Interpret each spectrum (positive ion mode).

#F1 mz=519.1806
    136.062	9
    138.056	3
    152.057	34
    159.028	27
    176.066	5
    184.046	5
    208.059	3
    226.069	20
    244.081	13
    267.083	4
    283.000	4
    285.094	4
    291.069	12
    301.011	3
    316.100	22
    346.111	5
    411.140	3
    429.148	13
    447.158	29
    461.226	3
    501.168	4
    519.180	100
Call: Tentatively (NAG)(NAM)-None, CC(=O)NC1C(OC2C(CO)OC(O)C(NC(C)=O)C2OC(C)C(=O)O)OC(CO)C(O)C1O (C19H32N2O13, [M+Na]+). Class: Organooxygen compounds. A better scan would help confirm this. RT 59 s.
Candidates for C19H32N2O13 [M+Na]+, with the chance of each: (NAG)(NAM)-None, CC(=O)NC1C(OC2C(CO)OC(O)C(NC(C)=O)C2OC(C)C(=O)O)OC(CO)C(O)C1O 0.61 | CC(=O)NC(C=O)C(OC(C)C(=O)O)C(OC1OC(CO)C(O)C(O)C1NC(C)=O)C(O)CO 0.07 | not listed 0.32
Peak assignments: 138.056 C7H8NO2+ | 184.046 C4H10NO7+ | 208.059 C8H11NNaO4+ | 226.069 C8H13NNaO5+ | 244.081 C10H14NO6+ | 267.083 C8H15N2O8+ | 285.094 C8H17N2O9+ | 291.069 C9H16NaO9+ | 316.100 C11H19NNaO8+ | 346.111 C12H21NNaO9+ | 411.140 C18H23N2O9+ | 429.148 C16H26N2NaO10+ | 447.158 C16H28N2NaO11+ | 501.168 C19H30N2NaO12+ | 519.180 precursor

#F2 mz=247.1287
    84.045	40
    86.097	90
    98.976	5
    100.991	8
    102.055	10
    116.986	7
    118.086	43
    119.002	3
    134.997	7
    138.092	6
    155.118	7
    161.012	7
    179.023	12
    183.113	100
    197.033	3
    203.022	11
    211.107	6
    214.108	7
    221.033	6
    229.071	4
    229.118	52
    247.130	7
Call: Tentatively H-glu-val-oh, CC(C)C(NC(=O)C(N)CCC(=O)O)C(=O)O or a related isomer (C10H18N2O5, [M+H]+). Class: Carboxylic acids and derivatives. RT 61 s.
Candidates for C10H18N2O5 [M+H]+, with the chance of each: H-glu-val-oh, CC(C)C(NC(=O)C(N)CCC(=O)O)C(=O)O 0.52 | not listed 0.48
Peak assignments: 84.045 C4H6NO+ | 86.097 C5H12N+ | 102.055 C4H8NO2+ | 118.086 C5H12NO2+ | 138.092 C8H12NO+ | 155.118 C8H15N2O+ | 183.113 C9H15N2O2+ | 211.107 C10H15N2O3+ | 229.118 C10H17N2O4+ | 247.130 precursor

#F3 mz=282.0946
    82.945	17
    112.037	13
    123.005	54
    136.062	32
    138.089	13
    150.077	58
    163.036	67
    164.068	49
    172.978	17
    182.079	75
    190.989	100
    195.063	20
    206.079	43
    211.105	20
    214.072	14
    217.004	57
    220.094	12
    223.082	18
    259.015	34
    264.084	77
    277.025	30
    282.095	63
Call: Likely formula C11H17NO6 ([M+Na]+, ion C11H17NNaO6+). Another ion of the same compound would help confirm this. RT 62 s.
Peak assignments: 112.037 C3H7NNaO2+ | 123.005 C4H4NaO3+ | 138.089 C6H13NNaO+ | 163.036 C7H8NaO3+ | 164.068 C7H11NNaO2+ | 182.079 C7H13NNaO3+ | 195.063 C8H12NaO4+ | 206.079 C9H13NNaO3+ | 214.072 C9H12NO5+ | 220.094 C10H15NNaO3+ | 264.084 C11H15NNaO5+ | 282.095 precursor

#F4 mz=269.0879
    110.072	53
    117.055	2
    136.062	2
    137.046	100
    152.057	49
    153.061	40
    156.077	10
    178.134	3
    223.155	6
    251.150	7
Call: Tentatively Inosine, O=c1nc[nH]c2c1ncn2C1OC(CO)C(O)C1O (C10H12N4O5, [M+H]+). RT 63 s.
Candidates for C10H12N4O5 [M+H]+, with the chance of each: Inosine, O=c1nc[nH]c2c1ncn2C1OC(CO)C(O)C1O 0.68 | Allopurinol riboside, OCC1OC(n2ncc3c(O)ncnc32)C(O)C1O 0.04 | not listed 0.28
Peak assignments: 110.072 C5H8N3+ | 137.046 C5H5N4O+ | 156.077 C6H10N3O2+

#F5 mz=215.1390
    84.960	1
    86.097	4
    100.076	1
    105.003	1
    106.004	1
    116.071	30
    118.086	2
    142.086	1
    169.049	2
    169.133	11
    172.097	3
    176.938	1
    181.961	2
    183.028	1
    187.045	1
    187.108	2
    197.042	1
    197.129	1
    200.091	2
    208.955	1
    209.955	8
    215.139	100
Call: Likely formula C10H18N2O3 ([M+H]+, ion C10H19N2O3+). Class: Carboxylic acids and derivatives. RT 64 s.
Peak assignments: 86.097 C5H12N+ | 100.076 C5H10NO+ | 116.071 C5H10NO2+ | 118.086 C5H12NO2+ | 142.086 C7H12NO2+ | 169.133 C9H17N2O+ | 172.097 C8H14NO3+ | 187.108 C8H15N2O3+ | 215.139 precursor

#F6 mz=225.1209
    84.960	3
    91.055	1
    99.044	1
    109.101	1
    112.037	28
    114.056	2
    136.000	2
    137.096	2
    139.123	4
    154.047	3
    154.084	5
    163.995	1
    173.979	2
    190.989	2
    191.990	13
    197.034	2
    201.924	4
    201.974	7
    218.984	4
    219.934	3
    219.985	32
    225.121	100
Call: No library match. No formula scored well. Fragments with one fitting formula: 139.123 C8H15N2+. RT 65 s.

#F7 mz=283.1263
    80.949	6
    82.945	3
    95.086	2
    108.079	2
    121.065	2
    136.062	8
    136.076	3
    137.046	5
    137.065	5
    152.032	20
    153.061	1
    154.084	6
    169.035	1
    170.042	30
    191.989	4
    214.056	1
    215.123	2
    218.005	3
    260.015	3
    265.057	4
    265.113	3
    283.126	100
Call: Ion formula probably C11H20N2NaO5+. Class: Carboxylic acids and derivatives. RT 66 s.
Peak assignments: 95.086 C7H11+ | 108.079 C5H11NNa+ | 121.065 C8H9O+ | 136.076 C8H10NO+ | 152.032 C5H7NNaO3+ | 154.084 C6H13NNaO2+ | 170.042 C5H9NNaO4+ | 283.126 precursor

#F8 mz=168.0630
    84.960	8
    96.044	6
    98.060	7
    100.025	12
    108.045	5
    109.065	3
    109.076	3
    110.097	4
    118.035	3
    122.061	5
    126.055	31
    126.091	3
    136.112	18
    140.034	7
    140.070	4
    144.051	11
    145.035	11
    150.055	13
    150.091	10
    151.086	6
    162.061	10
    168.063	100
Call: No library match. No formula scored well. Fragments with one fitting formula: 126.055 C6H8NO2+, 98.060 C5H8NO+, 96.044 C5H6NO+. RT 67 s.

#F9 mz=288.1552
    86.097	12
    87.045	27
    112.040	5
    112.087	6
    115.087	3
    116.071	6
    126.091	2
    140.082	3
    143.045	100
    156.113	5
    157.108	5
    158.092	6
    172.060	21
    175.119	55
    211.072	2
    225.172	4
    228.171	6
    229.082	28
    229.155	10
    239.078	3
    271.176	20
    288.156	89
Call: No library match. No formula scored well. Precursor loses C3H9N to 229.082. Fragments with one fitting formula: 158.092 C6H12N3O2+, 143.045 C5H7N2O3+, 116.071 C5H10NO2+, 112.087 C5H10N3+, 112.040 C5H6NO2+, 87.045 C4H7O2+, 86.097 C5H12N+. RT 68 s.

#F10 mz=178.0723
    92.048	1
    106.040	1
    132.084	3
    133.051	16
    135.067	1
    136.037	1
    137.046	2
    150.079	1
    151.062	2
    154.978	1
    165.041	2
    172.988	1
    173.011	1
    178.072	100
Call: Likely formula C7H7N5O ([M+H]+, ion C7H8N5O+). RT 68 s.
Candidates for C7H7N5O [M+H]+, with the chance of each: 2-Amino-4-hydroxypteridine, Cc1cnc2[nH]c(=N)nc(O)c2n1 0.10 | 2-(methylamino)-1H-pteridin-4-one, CNc1nc(=O)c2nccnc2[nH]1 0.05 | not listed 0.85
Peak assignments: 106.040 C5H4N3+ | 133.051 C6H5N4+ | 135.067 C6H7N4+ | 137.046 C5H5N4O+ | 150.079 C6H8N5+ | 151.062 C6H7N4O+ | 178.072 precursor

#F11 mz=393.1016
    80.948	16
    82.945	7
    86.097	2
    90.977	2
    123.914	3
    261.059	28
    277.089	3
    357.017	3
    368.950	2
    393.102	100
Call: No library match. No formula scored well. Precursor loses C5H8O4 to 261.059. Fragments with one fitting formula: 86.097 C5H12N+. RT 68 s.

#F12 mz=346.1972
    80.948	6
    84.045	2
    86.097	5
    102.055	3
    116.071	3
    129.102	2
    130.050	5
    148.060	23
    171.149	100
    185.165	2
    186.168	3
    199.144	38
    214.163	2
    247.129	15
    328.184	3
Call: Tentatively Val-Val-Glu, CC(C)C(N)C(=O)NC(C(=O)NC(CCC(=O)O)C(=O)O)C(C)C or a related isomer (C15H27N3O6, [M+H]+). RT 72 s.
Candidates for C15H27N3O6 [M+H]+, with the chance of each: Val-Val-Glu, CC(C)C(N)C(=O)NC(C(=O)NC(CCC(=O)O)C(=O)O)C(C)C 0.53 | not listed 0.47
Peak assignments: 86.097 C5H12N+ | 130.050 C5H8NO3+ | 148.060 C5H10NO4+ | 171.149 C9H19N2O+ | 199.144 C10H19N2O2+ | 247.129 C10H19N2O5+

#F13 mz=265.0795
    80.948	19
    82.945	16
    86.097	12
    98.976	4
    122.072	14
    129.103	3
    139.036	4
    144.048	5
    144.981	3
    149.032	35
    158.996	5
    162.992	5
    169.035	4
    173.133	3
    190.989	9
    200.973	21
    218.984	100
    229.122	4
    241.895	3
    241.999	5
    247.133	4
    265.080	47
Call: Ion formula C10H14N2NaO5+; adduct and structure open. Some main peaks are unassigned, so the spectrum may be mixed. RT 72 s.

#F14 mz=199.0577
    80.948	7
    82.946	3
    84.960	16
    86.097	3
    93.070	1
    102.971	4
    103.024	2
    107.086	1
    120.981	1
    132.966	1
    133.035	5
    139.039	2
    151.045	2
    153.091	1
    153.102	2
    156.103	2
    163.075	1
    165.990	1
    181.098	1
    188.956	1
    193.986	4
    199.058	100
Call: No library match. No formula scored well. RT 73 s.

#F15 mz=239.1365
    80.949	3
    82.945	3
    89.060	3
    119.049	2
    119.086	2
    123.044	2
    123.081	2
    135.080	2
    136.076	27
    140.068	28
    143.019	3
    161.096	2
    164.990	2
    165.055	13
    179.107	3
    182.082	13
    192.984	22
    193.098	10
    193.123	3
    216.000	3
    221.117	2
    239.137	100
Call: Ion formula C10H20N2NaO3+; adduct and structure open. Another ion of the same compound would help confirm this. RT 78 s.

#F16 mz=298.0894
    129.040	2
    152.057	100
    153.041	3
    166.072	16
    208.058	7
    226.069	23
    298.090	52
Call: Ion formula C11H17NNaO7+; adduct and structure open. A better scan would help confirm this. RT 89 s.

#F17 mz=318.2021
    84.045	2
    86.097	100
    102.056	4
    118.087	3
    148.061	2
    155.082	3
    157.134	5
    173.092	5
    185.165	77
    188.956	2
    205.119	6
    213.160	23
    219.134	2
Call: Tentatively Ile-Ser-Val, CCC(C)C(N)C(=O)NC(CO)C(=O)NC(C(=O)O)C(C)C or a related isomer (C14H27N3O5, [M+H]+). RT 91 s.
Peak assignments: 86.097 C5H12N+ | 102.056 C4H8NO2+ | 157.134 C8H17N2O+ | 173.092 C7H13N2O3+ | 185.165 C10H21N2O+ | 205.119 C8H17N2O4+ | 213.160 C11H21N2O2+

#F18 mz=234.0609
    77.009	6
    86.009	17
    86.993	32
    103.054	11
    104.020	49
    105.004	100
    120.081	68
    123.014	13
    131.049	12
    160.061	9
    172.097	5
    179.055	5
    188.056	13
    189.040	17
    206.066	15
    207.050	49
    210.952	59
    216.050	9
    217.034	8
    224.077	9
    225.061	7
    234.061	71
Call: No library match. No formula scored well. Precursor loses HCN to 207.050, CO to 206.066, CH3NO to 189.040, CH2O2 to 188.056. Fragments with one fitting formula: 160.061 C6H10NO4+. RT 91 s.

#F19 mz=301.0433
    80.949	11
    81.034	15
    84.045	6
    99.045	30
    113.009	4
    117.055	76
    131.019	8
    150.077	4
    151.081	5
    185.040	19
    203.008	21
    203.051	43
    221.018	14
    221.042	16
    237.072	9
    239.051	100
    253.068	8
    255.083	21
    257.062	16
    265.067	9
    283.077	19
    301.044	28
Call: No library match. No formula scored well. Fragments with one fitting formula: 117.055 C5H9O3+, 99.045 C5H7O2+, 81.034 C5H5O+. RT 92 s.

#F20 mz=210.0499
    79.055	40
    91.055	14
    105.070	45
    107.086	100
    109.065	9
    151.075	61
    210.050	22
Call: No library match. No formula scored well. RT 95 s.

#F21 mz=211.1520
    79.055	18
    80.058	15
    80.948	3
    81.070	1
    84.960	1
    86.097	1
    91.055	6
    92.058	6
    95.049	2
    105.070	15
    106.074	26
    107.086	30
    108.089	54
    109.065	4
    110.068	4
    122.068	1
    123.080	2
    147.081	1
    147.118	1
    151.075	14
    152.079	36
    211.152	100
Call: Ion formula C12H20NO2+; adduct and structure open. What was isolated is the M+1 isotope of that ion. RT 95 s.

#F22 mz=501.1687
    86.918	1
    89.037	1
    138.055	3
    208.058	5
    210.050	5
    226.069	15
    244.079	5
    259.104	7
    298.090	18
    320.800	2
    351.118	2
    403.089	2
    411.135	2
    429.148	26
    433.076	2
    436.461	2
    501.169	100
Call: [M+Na]+ of C19H30N2O12, probably (NAG)(anNAM)-None, CC(=O)NC1C(OC2C3COC(O3)C(NC(C)=O)C2OC(C)C(=O)O)OC(CO)C(O)C1O. RT 95 s.
Candidates for C19H30N2O12 [M+Na]+, with the chance of each: (NAG)(anNAM)-None, CC(=O)NC1C(OC2C3COC(O3)C(NC(C)=O)C2OC(C)C(=O)O)OC(CO)C(O)C1O 0.75 | not listed 0.25
Peak assignments: 138.055 C7H8NO2+ | 208.058 C8H11NNaO4+ | 226.069 C8H13NNaO5+ | 244.079 C8H15NNaO6+ | 259.104 C8H19O9+ | 298.090 C11H17NNaO7+ | 403.089 C16H19O12+ | 429.148 C16H26N2NaO10+ | 501.169 precursor

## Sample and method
Source given for the study: environmental samples
Acquired on: Q Exactive
Study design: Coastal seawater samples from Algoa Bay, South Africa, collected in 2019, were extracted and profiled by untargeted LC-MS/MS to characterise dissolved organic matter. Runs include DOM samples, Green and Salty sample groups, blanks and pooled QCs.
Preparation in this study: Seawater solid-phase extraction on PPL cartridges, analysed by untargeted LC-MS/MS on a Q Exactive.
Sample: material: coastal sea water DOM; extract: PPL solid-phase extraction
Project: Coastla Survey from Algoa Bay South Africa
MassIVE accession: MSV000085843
